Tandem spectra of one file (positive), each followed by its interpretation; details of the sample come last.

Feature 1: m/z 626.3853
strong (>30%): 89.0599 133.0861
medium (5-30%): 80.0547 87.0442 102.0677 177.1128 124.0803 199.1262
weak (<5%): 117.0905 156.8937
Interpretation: By mass alone: 133.0861 C6H13O3+, 89.0599 C4H9O2+, 87.0442 C4H7O2+. Possible markers: 133.0861 (polyethylene glycol unit), 89.0599 (polyethylene glycol unit). Observed at 419 s.

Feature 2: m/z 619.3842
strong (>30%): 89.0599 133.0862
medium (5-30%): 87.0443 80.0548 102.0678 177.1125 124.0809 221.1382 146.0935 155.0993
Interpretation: By mass alone: 133.0862 C6H13O3+, 89.0599 C4H9O2+, 87.0443 C4H7O2+. Possible markers: 133.0862 (polyethylene glycol unit), 89.0599 (polyethylene glycol unit). Observed at 433 s.

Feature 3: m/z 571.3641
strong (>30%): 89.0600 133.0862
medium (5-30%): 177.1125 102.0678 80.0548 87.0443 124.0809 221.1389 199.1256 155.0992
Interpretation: By mass alone: 133.0862 C6H13O3+, 89.0600 C4H9O2+, 87.0443 C4H7O2+. Possible markers: 133.0862 (polyethylene glycol unit), 89.0600 (polyethylene glycol unit). Observed at 440 s.

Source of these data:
Acquired on: Q-Exactive
Sample: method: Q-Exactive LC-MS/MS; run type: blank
Data set: DOM Scripps Pier - 02162016
Keywords: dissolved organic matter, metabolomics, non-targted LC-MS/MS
